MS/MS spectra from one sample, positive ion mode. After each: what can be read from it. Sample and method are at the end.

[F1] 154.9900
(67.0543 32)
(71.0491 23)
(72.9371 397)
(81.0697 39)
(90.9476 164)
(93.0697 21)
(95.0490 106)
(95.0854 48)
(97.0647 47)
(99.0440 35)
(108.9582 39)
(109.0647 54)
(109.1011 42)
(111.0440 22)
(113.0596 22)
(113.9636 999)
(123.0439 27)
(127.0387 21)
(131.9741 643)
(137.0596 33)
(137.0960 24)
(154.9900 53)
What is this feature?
Reads as inorganic or metal-containing ion. Elutes at 59 s.

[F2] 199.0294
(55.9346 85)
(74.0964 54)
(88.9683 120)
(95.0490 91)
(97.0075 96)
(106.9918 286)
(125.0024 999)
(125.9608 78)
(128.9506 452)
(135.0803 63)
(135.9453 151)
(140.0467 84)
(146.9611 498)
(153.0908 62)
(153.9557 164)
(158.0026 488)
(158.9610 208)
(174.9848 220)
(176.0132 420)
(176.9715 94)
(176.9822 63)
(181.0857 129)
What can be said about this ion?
No confident formula. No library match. Elutes at 62 s.

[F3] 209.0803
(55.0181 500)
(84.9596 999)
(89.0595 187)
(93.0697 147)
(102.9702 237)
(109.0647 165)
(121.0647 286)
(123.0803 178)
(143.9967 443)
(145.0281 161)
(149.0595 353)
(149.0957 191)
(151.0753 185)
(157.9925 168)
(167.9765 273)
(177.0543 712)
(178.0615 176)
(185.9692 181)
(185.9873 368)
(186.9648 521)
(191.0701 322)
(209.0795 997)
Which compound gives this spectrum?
Composition C11H13O4+; not identified further. This scan alone may not settle the call. Elutes at 56 s.
Annotated peaks: 209.0795 = C11H13O4+ precursor; 191.0701 = C11H11O3+ loss of H2O; 178.0615 = C10H10O3+•; 177.0543 = C10H9O3+ loss of CH4O; 151.0753 = C9H11O2+ loss of C2H2O2; 149.0595 = C9H9O2+ loss of C2H4O2; 145.0281 = C9H5O2+ loss of C2H8O2; 123.0803 = C8H11O+ loss of C3H2O3; 121.0647 = C8H9O+ loss of C3H4O3; 109.0647 = C7H9O+; 93.0697 = C7H9+; 89.0595 = C4H9O2+; 55.0181 = C3H3O+
Structure candidates, most likely first: Genipin, COC(=O)C1=COC(O)C2C(CO)=CCC12 as [M+H-H2O]+ 0.23; COC(=O)C1=COC2OCC3=CCC1C32 as [M+H]+ 0.09; none of these 0.68

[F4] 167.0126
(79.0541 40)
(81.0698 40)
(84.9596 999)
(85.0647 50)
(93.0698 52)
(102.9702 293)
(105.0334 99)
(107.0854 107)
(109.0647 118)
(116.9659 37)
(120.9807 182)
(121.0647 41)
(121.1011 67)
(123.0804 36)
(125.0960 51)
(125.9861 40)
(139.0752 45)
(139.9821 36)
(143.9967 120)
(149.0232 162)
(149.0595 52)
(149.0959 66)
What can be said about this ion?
Reads as inorganic or metal-containing ion. This scan alone may not settle the call. Elutes at 69 s.

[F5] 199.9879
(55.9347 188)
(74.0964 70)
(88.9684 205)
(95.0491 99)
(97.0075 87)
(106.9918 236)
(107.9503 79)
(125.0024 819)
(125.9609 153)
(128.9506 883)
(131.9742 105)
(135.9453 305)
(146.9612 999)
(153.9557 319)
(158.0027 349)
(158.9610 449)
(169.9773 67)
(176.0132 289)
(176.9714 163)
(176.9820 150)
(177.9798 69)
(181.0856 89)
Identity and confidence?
Probably not a sample metabolite as such: iron adduct ion, FeC5H8N2O3+. Elutes at 60 s.

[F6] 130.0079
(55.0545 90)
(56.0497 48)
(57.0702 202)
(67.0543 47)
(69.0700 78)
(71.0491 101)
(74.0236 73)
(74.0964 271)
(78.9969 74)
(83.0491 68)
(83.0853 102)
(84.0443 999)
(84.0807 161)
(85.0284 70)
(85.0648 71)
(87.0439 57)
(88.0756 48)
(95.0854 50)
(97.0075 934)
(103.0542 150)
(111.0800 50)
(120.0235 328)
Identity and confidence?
Low-mass fragments fit 85.0284 C4H5O2+. No confident formula. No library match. Elutes at 61 s.

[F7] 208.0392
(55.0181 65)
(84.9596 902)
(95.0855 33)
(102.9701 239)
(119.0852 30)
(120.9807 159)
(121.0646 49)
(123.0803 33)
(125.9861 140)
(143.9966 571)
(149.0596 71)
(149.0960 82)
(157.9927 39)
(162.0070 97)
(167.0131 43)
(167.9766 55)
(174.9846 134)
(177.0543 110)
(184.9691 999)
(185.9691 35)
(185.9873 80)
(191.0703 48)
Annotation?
Low-mass fragments fit 55.0181 C3H3O+. No confident formula. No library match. Elutes at 63 s.

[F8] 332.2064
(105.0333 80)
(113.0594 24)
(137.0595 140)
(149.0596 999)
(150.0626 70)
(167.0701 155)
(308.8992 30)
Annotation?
Ion C16H30NO6+, likely [M+NH4]+ of C16H26O6; structure open. This scan alone may not settle the call. Elutes at 58 s.
Annotated peaks: 167.0701 = C9H11O3+; 149.0596 = C9H9O2+; 137.0595 = C8H9O2+; 105.0333 = C7H5O+

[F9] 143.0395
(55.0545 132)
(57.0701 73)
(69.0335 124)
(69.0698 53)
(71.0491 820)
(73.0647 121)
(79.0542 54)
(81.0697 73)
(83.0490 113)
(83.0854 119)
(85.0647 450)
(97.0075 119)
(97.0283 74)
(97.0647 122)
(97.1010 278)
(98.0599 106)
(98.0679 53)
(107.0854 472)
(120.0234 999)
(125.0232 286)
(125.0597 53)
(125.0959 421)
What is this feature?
Low-mass fragments fit 98.0599 C5H8NO+, 97.0647 C6H9O+, 83.0490 C5H7O+, 81.0697 C6H9+, 79.0542 C6H7+, 71.0491 C4H7O+, 69.0698 C5H9+, 69.0335 C4H5O+. No confident formula. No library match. Elutes at 62 s.

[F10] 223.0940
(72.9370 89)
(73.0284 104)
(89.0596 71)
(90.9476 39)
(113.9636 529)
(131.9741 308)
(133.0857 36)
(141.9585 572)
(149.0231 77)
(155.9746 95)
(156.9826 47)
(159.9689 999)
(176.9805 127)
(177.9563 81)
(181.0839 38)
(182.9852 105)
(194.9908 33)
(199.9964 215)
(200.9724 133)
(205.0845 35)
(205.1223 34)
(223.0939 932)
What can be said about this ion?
Ion formula probably C10H16NaO4+. This ion alone may not settle the call. Much of the strong signal is not assigned to this ion. Elutes at 62 s.

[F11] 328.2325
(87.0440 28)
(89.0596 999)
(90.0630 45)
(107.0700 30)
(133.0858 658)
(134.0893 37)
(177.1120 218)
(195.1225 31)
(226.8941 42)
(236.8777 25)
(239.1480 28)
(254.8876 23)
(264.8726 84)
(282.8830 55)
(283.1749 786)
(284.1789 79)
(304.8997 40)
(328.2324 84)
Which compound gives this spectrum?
Tentatively CCOCCOCCOCCOCCOCCOCCO (C14H30O7, [M+NH4]+). Likely class: Organooxygen compounds. Elutes at 61 s.
Annotated peaks: 328.2324 = C14H34NO7+ precursor; 283.1749 = C12H27O7+ loss of C2H7N; 177.1120 = C8H17O4+; 133.0858 = C6H13O3+; 89.0596 = C4H9O2+
Structure candidates for C14H30O7 [M+NH4]+, most likely first: CCOCCOCCOCCOCCOCCOCCO 0.62; none of these 0.38

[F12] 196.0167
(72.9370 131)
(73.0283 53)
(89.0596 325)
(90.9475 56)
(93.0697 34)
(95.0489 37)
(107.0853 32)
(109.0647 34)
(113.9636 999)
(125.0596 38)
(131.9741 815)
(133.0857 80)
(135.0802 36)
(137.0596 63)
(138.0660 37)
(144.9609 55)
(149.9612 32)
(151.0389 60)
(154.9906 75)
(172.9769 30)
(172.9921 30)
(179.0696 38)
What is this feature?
Probably not a sample metabolite as such: iron adduct ion, FeC6H10N3O+. Elutes at 62 s.

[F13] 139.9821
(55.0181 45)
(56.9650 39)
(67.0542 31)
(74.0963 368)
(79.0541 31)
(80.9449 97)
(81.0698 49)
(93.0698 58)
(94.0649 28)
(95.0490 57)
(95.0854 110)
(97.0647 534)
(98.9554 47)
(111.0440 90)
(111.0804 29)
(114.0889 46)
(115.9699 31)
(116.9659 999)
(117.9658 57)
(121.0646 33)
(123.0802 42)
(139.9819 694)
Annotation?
Reads as inorganic or metal-containing ion. This scan alone may not settle the call. Elutes at 63 s.

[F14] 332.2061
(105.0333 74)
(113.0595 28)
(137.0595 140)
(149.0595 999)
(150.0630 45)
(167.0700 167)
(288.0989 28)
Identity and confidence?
Ion C16H30NO6+, likely [M+NH4]+ of C16H26O6; structure open. This scan alone may not settle the call. Elutes at 68 s.
Annotated peaks: 167.0700 = C9H11O3+; 149.0595 = C9H9O2+; 137.0595 = C8H9O2+; 105.0333 = C7H5O+

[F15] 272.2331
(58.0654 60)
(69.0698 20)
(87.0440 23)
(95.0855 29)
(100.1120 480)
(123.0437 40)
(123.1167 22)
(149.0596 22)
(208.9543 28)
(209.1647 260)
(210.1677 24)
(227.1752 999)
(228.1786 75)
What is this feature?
Neutral losses: C2H7N to 227.1752. Low-mass fragments fit 100.1120 C6H14N+, 58.0654 C3H8N+. Formula candidates: C14H30N3O2+, score 0.49. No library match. Elutes at 62 s.

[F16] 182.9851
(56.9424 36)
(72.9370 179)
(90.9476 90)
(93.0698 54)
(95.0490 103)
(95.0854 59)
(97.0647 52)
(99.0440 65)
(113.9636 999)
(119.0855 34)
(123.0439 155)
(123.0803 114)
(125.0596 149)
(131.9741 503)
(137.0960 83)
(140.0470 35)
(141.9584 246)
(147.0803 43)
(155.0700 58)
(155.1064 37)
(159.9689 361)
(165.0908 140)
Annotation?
Probably not a sample metabolite as such: iron adduct ion, FeC5H7N2O2+. This scan alone may not settle the call. Elutes at 66 s.

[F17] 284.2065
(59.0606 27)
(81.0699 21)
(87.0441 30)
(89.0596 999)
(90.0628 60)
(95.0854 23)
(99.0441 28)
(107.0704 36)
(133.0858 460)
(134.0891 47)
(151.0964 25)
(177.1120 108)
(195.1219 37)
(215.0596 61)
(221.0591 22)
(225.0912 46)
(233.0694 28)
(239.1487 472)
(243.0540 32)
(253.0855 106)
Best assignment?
Tentatively 3,6,9,12,15-Pentaoxaheptadecan-1-ol, CCOCCOCCOCCOCCOCCO (C12H26O6, [M+NH4]+). Elutes at 62 s.
Annotated peaks: 239.1487 = C10H23O6+ loss of C2H7N; 133.0858 = C6H13O3+; 89.0596 = C4H9O2+
Structure candidates for C12H26O6 [M+NH4]+, most likely first: 3,6,9,12,15-Pentaoxaheptadecan-1-ol, CCOCCOCCOCCOCCOCCO 0.53; none of these 0.47

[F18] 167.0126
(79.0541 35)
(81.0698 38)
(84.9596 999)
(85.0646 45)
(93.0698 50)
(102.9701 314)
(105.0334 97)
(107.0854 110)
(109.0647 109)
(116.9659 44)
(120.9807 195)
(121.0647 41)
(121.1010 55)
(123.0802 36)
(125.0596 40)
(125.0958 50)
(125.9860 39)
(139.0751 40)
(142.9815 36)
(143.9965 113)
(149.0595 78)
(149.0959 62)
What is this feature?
Reads as inorganic or metal-containing ion. Elutes at 58 s.

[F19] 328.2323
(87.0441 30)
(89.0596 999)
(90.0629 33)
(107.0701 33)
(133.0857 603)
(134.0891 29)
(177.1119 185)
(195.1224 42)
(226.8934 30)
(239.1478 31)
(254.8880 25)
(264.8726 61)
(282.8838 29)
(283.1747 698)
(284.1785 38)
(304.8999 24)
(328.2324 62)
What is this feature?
Tentatively CCOCCOCCOCCOCCOCCOCCO (C14H30O7, [M+NH4]+). Likely class: Organooxygen compounds. Elutes at 72 s.
Annotated peaks: 328.2324 = C14H34NO7+ precursor; 283.1747 = C12H27O7+ loss of C2H7N; 195.1224 = C8H19O5+; 177.1119 = C8H17O4+; 133.0857 = C6H13O3+; 89.0596 = C4H9O2+
Structure candidates for C14H30O7 [M+NH4]+, most likely first: CCOCCOCCOCCOCCOCCOCCO 0.62; none of these 0.38

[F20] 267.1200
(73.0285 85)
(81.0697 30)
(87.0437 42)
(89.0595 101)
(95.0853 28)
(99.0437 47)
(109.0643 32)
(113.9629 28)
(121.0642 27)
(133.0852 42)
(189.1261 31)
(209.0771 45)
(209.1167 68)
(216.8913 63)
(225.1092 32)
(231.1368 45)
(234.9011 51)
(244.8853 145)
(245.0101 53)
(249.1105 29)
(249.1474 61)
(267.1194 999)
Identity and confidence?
Ion C12H20NaO5+, likely [M+Na]+ of C12H20O5; structure open. This scan alone may not settle the call. Elutes at 60 s.
Annotated peaks: 267.1194 = C12H20NaO5+ precursor; 249.1105 = C12H18NaO4+ loss of H2O; 225.1092 = C10H18NaO4+ loss of C2H2O; 209.1167 = C12H17O3+ loss of H3NaO2; 133.0852 = C6H13O3+; 121.0642 = C8H9O+; 109.0643 = C7H9O+; 99.0437 = C5H7O2+; 95.0853 = C7H11+; 89.0595 = C4H9O2+; 87.0437 = C4H7O2+; 81.0697 = C6H9+; 73.0285 = C3H5O2+

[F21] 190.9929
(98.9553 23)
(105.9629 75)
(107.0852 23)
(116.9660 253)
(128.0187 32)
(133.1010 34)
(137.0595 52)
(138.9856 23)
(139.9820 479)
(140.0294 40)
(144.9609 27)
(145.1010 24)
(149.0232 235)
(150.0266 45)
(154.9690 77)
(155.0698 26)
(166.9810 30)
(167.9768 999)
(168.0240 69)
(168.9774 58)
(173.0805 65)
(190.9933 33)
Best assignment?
Reads as inorganic or metal-containing ion. Elutes at 66 s.

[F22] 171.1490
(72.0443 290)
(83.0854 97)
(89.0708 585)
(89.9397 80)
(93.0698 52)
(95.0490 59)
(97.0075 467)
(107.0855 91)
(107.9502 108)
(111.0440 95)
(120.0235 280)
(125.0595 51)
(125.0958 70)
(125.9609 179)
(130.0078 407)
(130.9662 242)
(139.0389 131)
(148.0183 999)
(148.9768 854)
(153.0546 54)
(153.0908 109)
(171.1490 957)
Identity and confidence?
Ion formula probably C9H19N2O+. This scan alone may not settle the call. Much of the strong signal is not assigned to this ion. Elutes at 65 s.

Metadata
Source given for the study: built environment
Instrument: Q Exactive
Extract: 50% ethanol
Material: metal surface swab
Surface location: keypad
Setting: office building
Method: C18 positive ESI Q Exactive Plus
Title: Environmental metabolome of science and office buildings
